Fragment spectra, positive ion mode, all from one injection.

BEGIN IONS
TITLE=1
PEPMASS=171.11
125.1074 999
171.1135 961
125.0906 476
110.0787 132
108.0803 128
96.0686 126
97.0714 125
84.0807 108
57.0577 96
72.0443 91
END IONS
No formula scored well. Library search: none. RT = 11.5 min

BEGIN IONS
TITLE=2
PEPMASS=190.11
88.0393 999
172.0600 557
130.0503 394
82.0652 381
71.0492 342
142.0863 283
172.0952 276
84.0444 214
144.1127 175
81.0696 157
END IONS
Fragments with one fitting formula: 82.0652 C5H8N+, 81.0696 C6H9+. No formula scored well. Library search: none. RT = 11.5 min

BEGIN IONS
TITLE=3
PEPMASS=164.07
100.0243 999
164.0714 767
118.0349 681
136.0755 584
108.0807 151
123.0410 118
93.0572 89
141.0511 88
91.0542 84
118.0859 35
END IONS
Fragments with one fitting formula: 136.0755 C8H10NO+, 108.0807 C7H10N+, 91.0542 C7H7+. Commonly read as 136.0755 (tyrosine immonium), though other structures fit. No formula scored well. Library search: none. RT = 11.5 min

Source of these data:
Organism or sample type: Homo sapiens
Mass spectrometer: Q Exactive
Preparation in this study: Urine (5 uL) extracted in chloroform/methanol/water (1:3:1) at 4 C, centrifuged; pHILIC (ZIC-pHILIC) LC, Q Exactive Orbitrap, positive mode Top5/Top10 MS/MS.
Material: urine
Clinical group: resistant hypertension patients
Smoking: ExSmoker
Extract: chloroform/methanol/water (1:3:1)
Method: pHILIC, Q Exactive, positive mode MS/MS
Project: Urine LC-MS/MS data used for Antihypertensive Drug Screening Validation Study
